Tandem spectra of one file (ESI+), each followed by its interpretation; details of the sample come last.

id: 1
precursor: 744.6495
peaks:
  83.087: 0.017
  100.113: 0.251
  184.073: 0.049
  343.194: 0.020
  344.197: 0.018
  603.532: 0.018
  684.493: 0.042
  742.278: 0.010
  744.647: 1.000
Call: By mass alone: 100.113 C6H14N+. Ranked ion formulas (unconfirmed): C47H86NO5+ 0.69. It comes off at 8.0 min.

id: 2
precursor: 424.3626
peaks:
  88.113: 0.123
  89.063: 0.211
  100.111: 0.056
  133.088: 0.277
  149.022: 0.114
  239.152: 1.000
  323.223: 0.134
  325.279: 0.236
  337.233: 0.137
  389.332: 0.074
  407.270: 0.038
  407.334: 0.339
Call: Tentative composition C22H50NO6+. The call may need more than this one scan. It comes off at 8.5 min.

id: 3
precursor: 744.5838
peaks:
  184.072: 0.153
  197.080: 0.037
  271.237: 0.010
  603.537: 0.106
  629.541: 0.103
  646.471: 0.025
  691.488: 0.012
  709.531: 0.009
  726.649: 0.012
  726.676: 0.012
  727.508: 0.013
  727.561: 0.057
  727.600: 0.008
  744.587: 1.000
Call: Tentative composition C42H83NO7P+. A better scan would help confirm this. It comes off at 8.9 min.
Assigned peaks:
- 184.072: C5H15NO4P+
- 197.080: C10H13O4+
- 603.537: C39H71O4+
- 727.561: C42H80O7P+ loss of NH3
- 744.587: precursor

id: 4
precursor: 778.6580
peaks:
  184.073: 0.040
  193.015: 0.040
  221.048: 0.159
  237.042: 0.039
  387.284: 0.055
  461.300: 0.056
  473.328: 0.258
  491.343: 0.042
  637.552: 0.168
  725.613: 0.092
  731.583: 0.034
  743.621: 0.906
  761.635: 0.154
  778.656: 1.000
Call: Losses from the precursor: NH3 to 761.635, H2O + NH3 to 743.621. It comes off at 8.9 min.

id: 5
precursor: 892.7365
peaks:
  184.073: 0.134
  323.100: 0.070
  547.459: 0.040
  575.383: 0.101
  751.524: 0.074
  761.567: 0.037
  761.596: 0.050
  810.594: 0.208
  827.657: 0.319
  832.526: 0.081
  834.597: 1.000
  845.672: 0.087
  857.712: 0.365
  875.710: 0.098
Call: Tentative composition C57H98NO6+. It comes off at 9.6 min.

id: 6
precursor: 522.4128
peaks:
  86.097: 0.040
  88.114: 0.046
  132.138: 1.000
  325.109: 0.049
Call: By mass alone: 132.138 C7H18NO+. Ranked ion formulas (unconfirmed): C31H56NO5+ 0.32. It comes off at 9.8 min.

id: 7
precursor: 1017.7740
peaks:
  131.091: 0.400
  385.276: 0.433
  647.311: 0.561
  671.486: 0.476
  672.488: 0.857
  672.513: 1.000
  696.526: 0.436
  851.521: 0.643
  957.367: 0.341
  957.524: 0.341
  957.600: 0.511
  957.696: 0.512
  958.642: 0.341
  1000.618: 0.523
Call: Tentative composition C67H102NO6+. The selected precursor is its M+1 isotope peak. It comes off at 9.8 min.

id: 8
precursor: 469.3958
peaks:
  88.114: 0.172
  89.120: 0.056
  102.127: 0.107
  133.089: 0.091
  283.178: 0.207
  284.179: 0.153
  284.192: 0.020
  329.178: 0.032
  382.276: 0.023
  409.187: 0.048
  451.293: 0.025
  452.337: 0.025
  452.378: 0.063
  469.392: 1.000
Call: By mass alone: 102.127 C6H16N+. It comes off at 10.3 min.

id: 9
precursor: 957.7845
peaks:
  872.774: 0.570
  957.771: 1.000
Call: Tentative composition C61H106NaO6+. Another ion of the same compound would help confirm this. It comes off at 10.8 min.

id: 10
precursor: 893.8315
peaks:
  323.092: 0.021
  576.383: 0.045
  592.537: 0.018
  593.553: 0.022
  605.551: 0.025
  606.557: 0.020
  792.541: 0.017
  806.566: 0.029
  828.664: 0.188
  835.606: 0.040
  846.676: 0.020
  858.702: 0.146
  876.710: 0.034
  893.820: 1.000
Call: Tentative composition C56H110NO6+. The selected precursor is its M+1 isotope peak. It comes off at 10.8 min.

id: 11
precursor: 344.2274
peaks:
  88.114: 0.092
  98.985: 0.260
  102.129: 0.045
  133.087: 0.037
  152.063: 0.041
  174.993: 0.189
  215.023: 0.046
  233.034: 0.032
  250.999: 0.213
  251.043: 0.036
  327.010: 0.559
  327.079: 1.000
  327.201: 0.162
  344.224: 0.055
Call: Tentative composition C14H34NO8+. The call may need more than this one scan. Much of the strong signal is not assigned to this ion. It comes off at 11.7 min.

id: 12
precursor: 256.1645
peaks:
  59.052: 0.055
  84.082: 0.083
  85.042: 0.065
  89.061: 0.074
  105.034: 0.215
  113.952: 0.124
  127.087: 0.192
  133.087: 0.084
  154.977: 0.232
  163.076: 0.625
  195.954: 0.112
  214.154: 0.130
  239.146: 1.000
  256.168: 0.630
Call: Losses from the precursor: C2H2O to 214.154. By mass alone: 133.087 C6H13O3+, 127.087 C6H11N2O+. It comes off at 11.9 min.

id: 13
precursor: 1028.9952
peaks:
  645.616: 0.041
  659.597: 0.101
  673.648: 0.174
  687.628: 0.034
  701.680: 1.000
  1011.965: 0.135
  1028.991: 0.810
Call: Tentative composition C67H130NO5+. Another ion of the same compound would help confirm this. It comes off at 12.3 min.
Assigned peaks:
- 645.616: C43H81O3+
- 659.597: C43H79O4+
- 673.648: C45H85O3+
- 701.680: C47H89O3+
- 1011.965: C67H127O5+ loss of NH3
- 1028.991: precursor

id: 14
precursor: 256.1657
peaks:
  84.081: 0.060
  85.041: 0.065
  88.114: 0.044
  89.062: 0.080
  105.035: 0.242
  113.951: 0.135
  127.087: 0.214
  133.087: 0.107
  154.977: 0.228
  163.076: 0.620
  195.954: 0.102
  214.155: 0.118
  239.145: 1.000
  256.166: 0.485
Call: Losses from the precursor: C2H2O to 214.155. By mass alone: 133.087 C6H13O3+, 127.087 C6H11N2O+, 84.081 C5H10N+. It comes off at 13.8 min.

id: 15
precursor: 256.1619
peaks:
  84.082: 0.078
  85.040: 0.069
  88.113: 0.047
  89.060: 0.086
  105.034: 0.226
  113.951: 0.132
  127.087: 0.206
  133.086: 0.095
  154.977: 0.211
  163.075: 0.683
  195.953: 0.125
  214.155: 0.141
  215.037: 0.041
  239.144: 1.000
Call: By mass alone: 133.086 C6H13O3+. It comes off at 14.5 min.

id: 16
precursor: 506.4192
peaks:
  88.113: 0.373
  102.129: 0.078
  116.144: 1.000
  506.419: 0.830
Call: Ranked ion formulas (unconfirmed): C31H56NO4+ 0.79. The first would be C31H55NO4 as [M+H]+. If C31H56NO4+: fragments: 116.144 C7H18N+, 102.129 C6H16N+, 88.113 C5H14N+. It comes off at 14.8 min.

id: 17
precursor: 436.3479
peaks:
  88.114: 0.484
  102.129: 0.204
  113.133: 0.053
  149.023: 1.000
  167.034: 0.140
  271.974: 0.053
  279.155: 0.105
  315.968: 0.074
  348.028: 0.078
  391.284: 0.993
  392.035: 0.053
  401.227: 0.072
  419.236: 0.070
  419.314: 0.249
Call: By mass alone: 113.133 C8H17+, 102.129 C6H16N+. It comes off at 15.1 min.

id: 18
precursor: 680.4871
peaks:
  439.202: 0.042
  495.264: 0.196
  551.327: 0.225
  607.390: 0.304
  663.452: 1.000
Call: Ranked ion formulas (unconfirmed): C42H66NO6+ 0.27. It comes off at 15.7 min.

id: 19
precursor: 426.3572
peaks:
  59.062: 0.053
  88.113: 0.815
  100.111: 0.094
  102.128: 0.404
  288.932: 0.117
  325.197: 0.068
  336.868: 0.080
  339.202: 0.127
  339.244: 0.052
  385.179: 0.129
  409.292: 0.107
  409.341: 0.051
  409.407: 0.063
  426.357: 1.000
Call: By mass alone: 102.128 C6H16N+, 88.113 C5H14N+. Ranked ion formulas (unconfirmed): C25H48NO4+ 0.20. It comes off at 16.2 min.

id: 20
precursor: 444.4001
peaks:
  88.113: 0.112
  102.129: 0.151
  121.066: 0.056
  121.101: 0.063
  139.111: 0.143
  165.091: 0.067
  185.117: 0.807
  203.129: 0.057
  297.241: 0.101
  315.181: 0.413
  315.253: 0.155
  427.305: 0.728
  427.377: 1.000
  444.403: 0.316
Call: By mass alone: 121.101 C9H13+, 102.129 C6H16N+. It comes off at 16.6 min.

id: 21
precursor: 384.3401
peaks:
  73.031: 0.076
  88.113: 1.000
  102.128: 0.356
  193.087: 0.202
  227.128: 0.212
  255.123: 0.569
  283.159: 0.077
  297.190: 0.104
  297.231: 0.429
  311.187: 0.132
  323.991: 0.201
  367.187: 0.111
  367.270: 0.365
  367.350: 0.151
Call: By mass alone: 102.128 C6H16N+. It comes off at 17.0 min.

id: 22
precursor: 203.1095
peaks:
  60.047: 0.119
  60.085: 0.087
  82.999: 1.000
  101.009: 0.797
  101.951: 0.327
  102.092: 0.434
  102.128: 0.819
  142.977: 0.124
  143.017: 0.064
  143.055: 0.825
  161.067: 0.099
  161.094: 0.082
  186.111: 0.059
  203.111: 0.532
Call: Not annotated. It comes off at 17.3 min.

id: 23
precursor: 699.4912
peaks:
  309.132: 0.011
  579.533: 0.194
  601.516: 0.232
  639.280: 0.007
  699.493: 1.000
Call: C37H73NaO8P+; most likely C37H73O8P as [M+Na]+. No structure assigned. Class: Glycerophospholipids. It comes off at 17.5 min.
Assigned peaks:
- 579.533: C35H72NaO4+
- 601.516: C37H70NaO4+ loss of H3PO4
- 699.493: precursor

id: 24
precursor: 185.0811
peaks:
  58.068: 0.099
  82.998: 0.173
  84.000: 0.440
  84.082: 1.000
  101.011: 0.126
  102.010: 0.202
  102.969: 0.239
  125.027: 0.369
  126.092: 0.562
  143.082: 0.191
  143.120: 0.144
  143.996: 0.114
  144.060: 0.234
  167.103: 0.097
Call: No annotation. It comes off at 18.8 min.

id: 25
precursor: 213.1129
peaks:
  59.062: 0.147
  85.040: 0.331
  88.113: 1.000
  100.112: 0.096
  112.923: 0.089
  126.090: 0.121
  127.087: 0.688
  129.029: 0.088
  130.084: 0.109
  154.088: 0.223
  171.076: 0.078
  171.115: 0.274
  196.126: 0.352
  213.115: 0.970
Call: Not annotated. It comes off at 19.2 min.

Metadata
Organism or sample type: Mus musculus
Enos background: +/+
Health: control
Material: retina
Genotype: db/m
Data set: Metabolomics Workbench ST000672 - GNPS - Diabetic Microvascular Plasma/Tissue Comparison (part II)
